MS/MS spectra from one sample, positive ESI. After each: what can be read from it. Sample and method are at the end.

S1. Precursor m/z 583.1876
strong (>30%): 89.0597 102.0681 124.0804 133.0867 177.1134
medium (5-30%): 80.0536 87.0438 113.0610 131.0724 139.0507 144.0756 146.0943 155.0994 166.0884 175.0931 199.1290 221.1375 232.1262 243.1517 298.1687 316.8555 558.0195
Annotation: By mass alone: 144.0756 C5H10N3O2+, 133.0867 C6H13O3+, 89.0597 C4H9O2+, 87.0438 C4H7O2+. Often a marker: 133.0867 (polyethylene glycol unit), 89.0597 (polyethylene glycol unit); isomers are possible. Formula: undetermined. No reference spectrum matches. Observed at 4.5 min.

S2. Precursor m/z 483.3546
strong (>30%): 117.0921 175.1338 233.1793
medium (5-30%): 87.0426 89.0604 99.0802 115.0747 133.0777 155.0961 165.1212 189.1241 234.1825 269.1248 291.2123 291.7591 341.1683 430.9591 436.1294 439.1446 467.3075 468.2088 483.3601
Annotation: Ion formula probably C24H51O9+. Observed at 4.6 min.

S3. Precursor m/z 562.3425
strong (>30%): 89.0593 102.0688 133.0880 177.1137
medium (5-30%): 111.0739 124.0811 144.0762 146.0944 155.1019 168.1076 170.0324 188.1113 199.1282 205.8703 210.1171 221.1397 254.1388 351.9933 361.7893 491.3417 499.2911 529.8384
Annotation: By mass alone: 144.0762 C5H10N3O2+, 89.0593 C4H9O2+. Often a marker: 89.0593 (polyethylene glycol unit); isomers are possible. Formula: undetermined. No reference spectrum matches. Observed at 4.6 min.

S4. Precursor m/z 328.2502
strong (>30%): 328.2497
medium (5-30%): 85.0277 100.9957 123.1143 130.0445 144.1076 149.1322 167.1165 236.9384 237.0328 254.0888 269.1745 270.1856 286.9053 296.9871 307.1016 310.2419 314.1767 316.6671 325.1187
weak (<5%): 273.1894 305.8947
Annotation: Ion formula probably C18H34NO4+. A better scan would help confirm this. Observed at 4.6 min.

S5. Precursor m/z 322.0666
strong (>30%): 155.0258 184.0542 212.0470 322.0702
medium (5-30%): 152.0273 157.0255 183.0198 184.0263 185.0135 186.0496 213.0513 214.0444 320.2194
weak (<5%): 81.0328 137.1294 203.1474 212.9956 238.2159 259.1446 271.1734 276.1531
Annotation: Formula: undetermined. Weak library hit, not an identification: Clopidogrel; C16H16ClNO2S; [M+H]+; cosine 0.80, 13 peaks. Observed at 5.0 min.

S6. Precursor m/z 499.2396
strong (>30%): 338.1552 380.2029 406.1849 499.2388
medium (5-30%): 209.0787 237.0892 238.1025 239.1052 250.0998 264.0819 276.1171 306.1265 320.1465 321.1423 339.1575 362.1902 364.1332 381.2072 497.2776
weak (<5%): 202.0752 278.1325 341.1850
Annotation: [M+H]+ of C31H31FN2O3, probably CC(C)c1c(C(=O)Nc2ccccc2)c(-c2ccccc2)c(-c2ccc(F)cc2)n1CCCCC(=O)O. Likely class: Pyrroles. Confidence 0.71. Observed at 6.0 min.
Annotated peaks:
237.0892 C16H13O2+
238.1025 C16H13FN+
276.1171 C19H15FN+
278.1325 C19H17FN+
341.1850 C20H25N2O3+ (loss of C11H7F)
380.2029 C24H27FNO2+ (loss of C7H5NO)
406.1849 C28H23FN2+•
499.2388 precursor
Chance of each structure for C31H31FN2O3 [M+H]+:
0.71 CC(C)c1c(C(=O)Nc2ccccc2)c(-c2ccccc2)c(-c2ccc(F)cc2)n1CCCCC(=O)O
0.29 something else

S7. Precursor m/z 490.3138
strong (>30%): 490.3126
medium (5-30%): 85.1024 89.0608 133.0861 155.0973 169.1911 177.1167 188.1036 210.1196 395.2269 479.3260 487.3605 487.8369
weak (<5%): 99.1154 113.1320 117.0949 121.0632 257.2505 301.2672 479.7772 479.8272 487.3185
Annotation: By mass alone: 133.0861 C6H13O3+, 113.1320 C8H17+. Often a marker: 133.0861 (polyethylene glycol unit); isomers are possible. Formula: undetermined. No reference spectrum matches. Observed at 6.6 min.

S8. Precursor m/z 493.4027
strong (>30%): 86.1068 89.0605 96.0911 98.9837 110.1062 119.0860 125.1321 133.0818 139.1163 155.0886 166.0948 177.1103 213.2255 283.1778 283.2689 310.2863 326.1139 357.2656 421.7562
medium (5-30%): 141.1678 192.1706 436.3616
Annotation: By mass alone: 125.1321 C9H17+, 119.0860 C9H11+, 89.0605 C4H9O2+. Often a marker: 89.0605 (polyethylene glycol unit); isomers are possible. Formula: undetermined. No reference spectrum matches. Observed at 7.5 min.

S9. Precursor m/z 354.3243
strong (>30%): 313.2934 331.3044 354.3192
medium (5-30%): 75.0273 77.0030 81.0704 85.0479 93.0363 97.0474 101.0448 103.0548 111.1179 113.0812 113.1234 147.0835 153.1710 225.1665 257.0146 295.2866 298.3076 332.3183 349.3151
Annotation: By mass alone: 113.0812 C4H9N4+, 103.0548 C8H7+, 81.0704 C6H9+. Formula: undetermined. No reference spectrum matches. Observed at 8.3 min.

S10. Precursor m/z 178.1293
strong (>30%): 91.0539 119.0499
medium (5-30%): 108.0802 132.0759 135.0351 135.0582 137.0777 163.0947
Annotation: Formula: undetermined. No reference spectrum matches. Observed at 9.7 min.

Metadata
Organism or sample type: Homo sapiens
Acquired on: maXis impact HD
Preparation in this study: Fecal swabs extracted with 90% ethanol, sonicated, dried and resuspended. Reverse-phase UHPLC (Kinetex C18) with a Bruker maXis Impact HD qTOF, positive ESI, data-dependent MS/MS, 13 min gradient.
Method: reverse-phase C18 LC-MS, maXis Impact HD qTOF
Extract: 90% ethanol-water
Material: stool (fecal swab)
Dataset: American Gut Phase 1 - Metabolomics
Repository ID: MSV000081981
